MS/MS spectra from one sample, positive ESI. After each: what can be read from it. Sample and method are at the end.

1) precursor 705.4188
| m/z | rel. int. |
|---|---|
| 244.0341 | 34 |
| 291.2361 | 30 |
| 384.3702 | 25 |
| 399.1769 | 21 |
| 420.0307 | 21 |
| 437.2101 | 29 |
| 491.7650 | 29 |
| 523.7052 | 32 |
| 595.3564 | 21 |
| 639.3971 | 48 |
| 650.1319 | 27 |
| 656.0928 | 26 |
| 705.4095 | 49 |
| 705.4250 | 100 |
Ion formula probably C37H62NaO11+. This ion alone may not settle the call. It comes off at 9.0 min. Collision energy 15.

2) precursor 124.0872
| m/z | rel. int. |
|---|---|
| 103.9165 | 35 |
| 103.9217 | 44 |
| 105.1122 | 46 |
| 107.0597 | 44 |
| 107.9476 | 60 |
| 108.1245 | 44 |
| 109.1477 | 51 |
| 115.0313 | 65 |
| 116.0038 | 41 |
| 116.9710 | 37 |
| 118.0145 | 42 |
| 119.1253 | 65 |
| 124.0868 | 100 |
The ion is C6H10N3+. A better scan would help confirm this. Some main peaks are unassigned, so the spectrum may be mixed. It comes off at 9.5 min. Collision energy 15.

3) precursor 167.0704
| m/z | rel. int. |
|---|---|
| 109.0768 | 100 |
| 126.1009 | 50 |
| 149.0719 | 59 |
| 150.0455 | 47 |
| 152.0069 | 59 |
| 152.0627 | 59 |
The ion is C9H11O3+. A better scan would help confirm this. Some main peaks are unassigned, so the spectrum may be mixed. It comes off at 8.1 min. Collision energy 15.

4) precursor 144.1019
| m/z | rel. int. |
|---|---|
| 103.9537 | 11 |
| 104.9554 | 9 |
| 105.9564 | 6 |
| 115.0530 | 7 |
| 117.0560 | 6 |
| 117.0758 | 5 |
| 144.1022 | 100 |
Ion formula probably C7H14NO2+. It comes off at 9.6 min. Collision energy 15.

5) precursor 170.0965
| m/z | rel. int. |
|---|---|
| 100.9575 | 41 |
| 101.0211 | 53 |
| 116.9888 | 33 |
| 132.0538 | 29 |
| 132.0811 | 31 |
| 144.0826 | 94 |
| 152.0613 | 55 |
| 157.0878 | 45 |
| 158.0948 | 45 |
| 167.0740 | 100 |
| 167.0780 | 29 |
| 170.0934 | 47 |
Ion formula probably C12H12N+. Some main peaks are unassigned, so the spectrum may be mixed. It comes off at 9.3 min. Collision energy 15.

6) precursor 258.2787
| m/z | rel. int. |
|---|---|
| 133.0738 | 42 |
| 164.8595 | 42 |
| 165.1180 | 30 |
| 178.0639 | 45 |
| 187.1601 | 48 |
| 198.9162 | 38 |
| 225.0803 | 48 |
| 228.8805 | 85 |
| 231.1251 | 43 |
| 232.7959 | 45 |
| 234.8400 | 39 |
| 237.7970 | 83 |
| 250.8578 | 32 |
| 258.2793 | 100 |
Ion formula probably C16H36NO+. A better scan would help confirm this. Some main peaks are unassigned, so the spectrum may be mixed. It comes off at 8.1 min. Collision energy 15.

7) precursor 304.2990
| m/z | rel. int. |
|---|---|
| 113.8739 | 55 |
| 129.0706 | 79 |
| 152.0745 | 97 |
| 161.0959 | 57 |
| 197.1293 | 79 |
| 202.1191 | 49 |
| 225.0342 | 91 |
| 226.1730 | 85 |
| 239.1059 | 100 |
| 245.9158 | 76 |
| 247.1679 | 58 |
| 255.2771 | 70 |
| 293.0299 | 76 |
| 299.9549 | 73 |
Ion formula probably C21H38N+. A better scan would help confirm this. Some main peaks are unassigned, so the spectrum may be mixed. It comes off at 8.1 min. Collision energy 15.

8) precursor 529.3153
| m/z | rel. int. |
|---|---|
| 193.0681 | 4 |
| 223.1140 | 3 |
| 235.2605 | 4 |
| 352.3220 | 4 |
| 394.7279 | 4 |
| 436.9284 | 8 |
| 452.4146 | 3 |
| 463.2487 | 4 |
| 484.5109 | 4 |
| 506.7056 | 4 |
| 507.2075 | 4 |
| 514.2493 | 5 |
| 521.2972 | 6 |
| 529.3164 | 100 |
Ion formula probably C29H46NaO7+. This ion alone may not settle the call. It comes off at 9.0 min. Collision energy 15.

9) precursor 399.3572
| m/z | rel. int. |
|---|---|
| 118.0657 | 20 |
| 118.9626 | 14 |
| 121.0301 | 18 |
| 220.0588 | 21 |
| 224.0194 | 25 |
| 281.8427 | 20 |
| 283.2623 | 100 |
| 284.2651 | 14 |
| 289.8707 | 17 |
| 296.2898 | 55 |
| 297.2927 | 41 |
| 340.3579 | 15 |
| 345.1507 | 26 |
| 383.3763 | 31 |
Ion formula probably C23H47N2O3+. Some main peaks are unassigned, so the spectrum may be mixed. It comes off at 8.6 min. Collision energy 15.

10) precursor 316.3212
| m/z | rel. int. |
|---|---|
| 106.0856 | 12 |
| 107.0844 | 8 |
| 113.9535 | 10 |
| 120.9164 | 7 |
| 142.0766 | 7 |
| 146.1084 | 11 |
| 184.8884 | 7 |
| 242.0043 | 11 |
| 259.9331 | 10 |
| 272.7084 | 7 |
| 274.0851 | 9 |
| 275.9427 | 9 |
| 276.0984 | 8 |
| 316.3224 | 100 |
Ion formula probably C19H42NO2+. A better scan would help confirm this. It comes off at 7.9 min. Collision energy 15.

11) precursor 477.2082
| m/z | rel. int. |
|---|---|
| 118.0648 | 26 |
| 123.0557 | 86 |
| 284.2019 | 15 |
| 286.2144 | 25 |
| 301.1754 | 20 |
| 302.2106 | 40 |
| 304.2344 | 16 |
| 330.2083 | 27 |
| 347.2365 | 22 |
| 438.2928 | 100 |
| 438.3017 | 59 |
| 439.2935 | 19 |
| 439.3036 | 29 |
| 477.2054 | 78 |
Losses from the precursor: C6H8O6 to 301.1754. It comes off at 7.5 min. Collision energy 15.

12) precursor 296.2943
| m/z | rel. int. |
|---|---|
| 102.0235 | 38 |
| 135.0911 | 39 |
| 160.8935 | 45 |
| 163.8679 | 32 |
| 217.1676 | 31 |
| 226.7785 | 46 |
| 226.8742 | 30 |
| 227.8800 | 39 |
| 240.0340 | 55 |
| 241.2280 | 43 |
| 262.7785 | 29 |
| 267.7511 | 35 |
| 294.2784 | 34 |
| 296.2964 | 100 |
Ion formula probably C19H38NO+. Possibly formed in the source. Some main peaks are unassigned, so the spectrum may be mixed. It comes off at 8.6 min. Collision energy 15.

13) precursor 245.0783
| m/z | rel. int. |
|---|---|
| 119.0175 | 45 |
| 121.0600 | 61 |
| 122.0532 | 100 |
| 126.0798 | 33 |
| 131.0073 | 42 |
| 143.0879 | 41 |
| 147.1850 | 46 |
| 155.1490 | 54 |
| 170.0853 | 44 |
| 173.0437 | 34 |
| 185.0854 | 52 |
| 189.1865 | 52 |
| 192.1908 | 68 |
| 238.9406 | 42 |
No annotation. It comes off at 7.6 min. Collision energy 15.

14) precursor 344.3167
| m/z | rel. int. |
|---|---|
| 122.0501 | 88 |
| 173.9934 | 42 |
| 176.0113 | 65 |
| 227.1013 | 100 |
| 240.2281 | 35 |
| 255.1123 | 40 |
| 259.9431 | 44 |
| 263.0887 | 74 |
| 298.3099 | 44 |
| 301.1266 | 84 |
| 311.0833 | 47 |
Ion formula probably C20H42NO3+. Some main peaks are unassigned, so the spectrum may be mixed. It comes off at 8.4 min. Collision energy 15.

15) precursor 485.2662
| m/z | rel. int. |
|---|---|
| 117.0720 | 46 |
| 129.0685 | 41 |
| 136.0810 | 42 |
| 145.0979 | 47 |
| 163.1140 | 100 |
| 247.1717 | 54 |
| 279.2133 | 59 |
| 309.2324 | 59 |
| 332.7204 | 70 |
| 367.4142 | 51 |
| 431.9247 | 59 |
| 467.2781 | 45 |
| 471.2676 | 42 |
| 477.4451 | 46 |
Losses from the precursor: C6H8O6 to 309.2324. It comes off at 7.5 min. Collision energy 15.

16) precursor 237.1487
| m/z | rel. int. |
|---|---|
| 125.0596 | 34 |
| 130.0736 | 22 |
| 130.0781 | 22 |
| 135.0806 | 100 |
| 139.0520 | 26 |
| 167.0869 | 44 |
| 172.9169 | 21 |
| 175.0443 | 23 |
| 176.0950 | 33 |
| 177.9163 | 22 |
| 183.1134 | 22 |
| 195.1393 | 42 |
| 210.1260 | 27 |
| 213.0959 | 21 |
Ion formula probably C14H21O3+. It comes off at 7.6 min. Collision energy 15.

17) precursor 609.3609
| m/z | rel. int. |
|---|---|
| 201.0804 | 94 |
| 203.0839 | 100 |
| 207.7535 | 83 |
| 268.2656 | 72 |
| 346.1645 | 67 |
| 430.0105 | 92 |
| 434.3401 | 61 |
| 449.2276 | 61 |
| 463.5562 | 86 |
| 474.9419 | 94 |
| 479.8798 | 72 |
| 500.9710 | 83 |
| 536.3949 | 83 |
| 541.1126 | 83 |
Ion formula probably C33H53O10+. A better scan would help confirm this. Some main peaks are unassigned, so the spectrum may be mixed. It comes off at 8.0 min. Collision energy 15.

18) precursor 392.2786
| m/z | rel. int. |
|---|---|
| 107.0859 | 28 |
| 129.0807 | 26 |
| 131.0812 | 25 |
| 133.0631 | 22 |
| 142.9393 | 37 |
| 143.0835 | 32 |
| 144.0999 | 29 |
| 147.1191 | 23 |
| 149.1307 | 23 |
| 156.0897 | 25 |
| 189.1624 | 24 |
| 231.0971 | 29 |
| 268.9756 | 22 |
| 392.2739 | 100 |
Ion formula probably C23H38NO4+. Some main peaks are unassigned, so the spectrum may be mixed. It comes off at 7.7 min. Collision energy 15.

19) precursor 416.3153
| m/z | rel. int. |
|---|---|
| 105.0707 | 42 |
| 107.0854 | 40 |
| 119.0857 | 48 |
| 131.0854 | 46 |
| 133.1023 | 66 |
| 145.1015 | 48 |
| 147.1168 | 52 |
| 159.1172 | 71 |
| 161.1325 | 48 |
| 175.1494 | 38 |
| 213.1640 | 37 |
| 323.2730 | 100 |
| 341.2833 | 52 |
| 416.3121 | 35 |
Tentatively Glycolithocholic acid, CC(CCC(=O)NCC(=O)O)C1CCC2C3CCC4CC(O)CCC4(C)C3CCC12C or a related isomer (C26H43NO4, [M+H-H2O]+). Confidence 0.69. It comes off at 7.5 min. Collision energy 15.
Peak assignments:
  416.3121 = C26H42NO3+ (precursor)
  341.2833 = C24H37O+ (C2H5NO2 lost)
  323.2730 = C24H35+ (C2H7NO3 lost)
  213.1640 = C16H21+
  175.1494 = C13H19+
  161.1325 = C12H17+
  159.1172 = C12H15+
  147.1168 = C11H15+
  145.1015 = C11H13+
  133.1023 = C10H13+
  131.0854 = C10H11+
  119.0857 = C9H11+
  107.0854 = C8H11+
  105.0707 = C8H9+

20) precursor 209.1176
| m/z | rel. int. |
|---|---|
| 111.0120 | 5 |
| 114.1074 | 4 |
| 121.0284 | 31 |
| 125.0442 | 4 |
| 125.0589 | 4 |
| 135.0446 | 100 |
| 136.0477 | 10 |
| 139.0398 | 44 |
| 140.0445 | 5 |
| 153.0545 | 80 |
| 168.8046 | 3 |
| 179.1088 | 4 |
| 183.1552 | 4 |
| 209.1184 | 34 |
Likely formula C12H16O3 ([M+H]+, ion C12H17O3+). Confidence 0.84. It comes off at 7.7 min. Collision energy 15.
Peak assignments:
  209.1184 = C12H17O3+ (precursor)
  153.0545 = C8H9O3+ (C4H8 lost)
  139.0398 = C7H7O3+ (C5H10 lost)
  135.0446 = C8H7O2+ (C4H10O lost)
  121.0284 = C7H5O2+ (C5H12O lost)

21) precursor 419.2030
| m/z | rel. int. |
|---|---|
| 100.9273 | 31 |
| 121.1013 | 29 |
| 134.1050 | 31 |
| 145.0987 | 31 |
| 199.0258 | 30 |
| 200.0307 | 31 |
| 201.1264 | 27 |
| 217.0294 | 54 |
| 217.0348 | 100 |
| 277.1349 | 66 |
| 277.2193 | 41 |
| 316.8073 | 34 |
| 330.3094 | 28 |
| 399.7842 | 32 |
By mass alone: 121.1013 C9H13+. It comes off at 7.5 min. Collision energy 15.

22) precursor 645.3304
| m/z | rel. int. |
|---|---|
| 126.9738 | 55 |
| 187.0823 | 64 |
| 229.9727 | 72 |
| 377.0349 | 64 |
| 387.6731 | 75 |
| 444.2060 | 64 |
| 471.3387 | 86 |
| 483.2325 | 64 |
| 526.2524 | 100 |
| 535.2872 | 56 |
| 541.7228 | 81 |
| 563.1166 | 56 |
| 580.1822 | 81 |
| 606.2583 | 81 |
Ion formula probably C33H50NaO11+. A better scan would help confirm this. Some main peaks are unassigned, so the spectrum may be mixed. The spectrum may be mixed. It comes off at 7.9 min. Collision energy 15.

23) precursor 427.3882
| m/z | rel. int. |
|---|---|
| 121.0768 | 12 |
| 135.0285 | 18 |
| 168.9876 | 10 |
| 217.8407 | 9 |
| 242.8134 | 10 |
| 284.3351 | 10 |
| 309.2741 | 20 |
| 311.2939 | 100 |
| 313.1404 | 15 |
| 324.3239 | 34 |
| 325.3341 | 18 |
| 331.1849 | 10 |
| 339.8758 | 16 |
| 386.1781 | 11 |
Ion formula probably C25H51N2O3+. This spectrum alone may not be enough to confirm it. Confidence 0.72. It comes off at 9.2 min. Collision energy 15.
Chance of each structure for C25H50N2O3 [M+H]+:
  carboxymethyl-dimethyl-[3-(octadecanoylamino)propyl]azanium, CCCCCCCCCCCCCCCCCC(=O)NCCC[N+](C)(C)CC(=O)[O-]: 0.37
  CC(C)CCCCCCCCCCCCCCC(=O)NCCC[N+](C)(C)CC(=O)[O-]: 0.03
  not listed: 0.60
Peak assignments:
  324.3239 = C21H42NO+
  311.2939 = C20H39O2+
  121.0768 = C7H9N2+

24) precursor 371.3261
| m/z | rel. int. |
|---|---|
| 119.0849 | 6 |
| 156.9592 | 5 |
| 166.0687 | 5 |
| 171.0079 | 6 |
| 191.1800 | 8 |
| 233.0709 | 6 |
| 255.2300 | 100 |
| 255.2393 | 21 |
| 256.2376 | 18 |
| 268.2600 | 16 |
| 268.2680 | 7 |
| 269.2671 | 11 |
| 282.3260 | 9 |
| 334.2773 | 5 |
Ion formula probably C21H43N2O3+. A better scan would help confirm this. Confidence 0.85. It comes off at 8.0 min. Collision energy 15.
Peak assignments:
  255.2300 = C16H31O2+
  191.1800 = C14H23+
  119.0849 = C9H11+

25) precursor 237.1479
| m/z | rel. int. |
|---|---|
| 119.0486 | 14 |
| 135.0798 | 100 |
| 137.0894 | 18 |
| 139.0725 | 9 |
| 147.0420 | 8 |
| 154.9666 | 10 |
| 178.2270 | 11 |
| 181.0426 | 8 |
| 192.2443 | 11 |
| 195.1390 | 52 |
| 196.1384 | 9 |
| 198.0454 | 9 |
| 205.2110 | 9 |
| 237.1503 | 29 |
Ion formula probably C14H21O3+. Confidence 0.84. It comes off at 8.5 min. Collision energy 15.
Peak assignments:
  237.1503 = C14H21O3+ (precursor)
  195.1390 = C12H19O2+ (C2H2O lost)
  135.0798 = C9H11O+
  119.0486 = C8H7O+

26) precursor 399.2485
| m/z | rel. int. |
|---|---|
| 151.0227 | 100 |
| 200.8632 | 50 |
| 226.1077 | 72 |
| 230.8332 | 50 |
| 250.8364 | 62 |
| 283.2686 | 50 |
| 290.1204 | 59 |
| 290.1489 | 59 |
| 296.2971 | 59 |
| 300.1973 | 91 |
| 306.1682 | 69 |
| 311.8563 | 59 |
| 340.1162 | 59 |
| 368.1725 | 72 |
Ion formula probably C18H40O7P+. This ion alone may not settle the call. Some main peaks are unassigned, so the spectrum may be mixed. It comes off at 8.9 min. Collision energy 15.

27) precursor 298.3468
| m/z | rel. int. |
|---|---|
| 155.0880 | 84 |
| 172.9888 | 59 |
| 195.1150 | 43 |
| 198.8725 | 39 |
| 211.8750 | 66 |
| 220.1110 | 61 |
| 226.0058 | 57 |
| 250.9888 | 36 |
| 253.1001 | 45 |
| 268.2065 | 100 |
Ion formula probably C20H44N+. Some main peaks are unassigned, so the spectrum may be mixed. It comes off at 8.3 min. Collision energy 15.

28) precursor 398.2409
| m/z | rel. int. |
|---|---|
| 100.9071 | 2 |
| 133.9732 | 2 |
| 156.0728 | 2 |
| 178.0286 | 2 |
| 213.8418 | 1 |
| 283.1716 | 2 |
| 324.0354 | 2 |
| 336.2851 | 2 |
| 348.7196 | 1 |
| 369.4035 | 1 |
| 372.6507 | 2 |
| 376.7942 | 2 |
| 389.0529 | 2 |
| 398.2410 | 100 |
Ion formula probably C21H33N3NaO3+. This ion alone may not settle the call. It comes off at 7.8 min. Collision energy 15.

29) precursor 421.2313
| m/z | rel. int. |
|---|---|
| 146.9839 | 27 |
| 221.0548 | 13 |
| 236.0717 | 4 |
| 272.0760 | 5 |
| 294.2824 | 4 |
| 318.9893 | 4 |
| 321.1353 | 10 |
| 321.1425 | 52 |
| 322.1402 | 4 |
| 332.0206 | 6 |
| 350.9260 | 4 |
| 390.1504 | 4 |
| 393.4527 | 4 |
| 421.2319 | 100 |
Tentatively Tri(butoxyethyl)phosphate, CCCCOCCOP(=O)(OCCOCCCC)OCCOCCCC (C18H39O7P, [M+Na]+). Confidence 0.61. It comes off at 8.8 min. Collision energy 15.
Chance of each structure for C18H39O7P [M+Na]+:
  Tri(butoxyethyl)phosphate, CCCCOCCOP(=O)(OCCOCCCC)OCCOCCCC: 0.67
  not listed: 0.33
Peak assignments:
  421.2319 = C18H39NaO7P+ (precursor)
  321.1425 = C12H27NaO6P+
  221.0548 = C6H15NaO5P+
  146.9839 = C4H4O4P+

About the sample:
Instrument: Waters SYNAPT G2-S
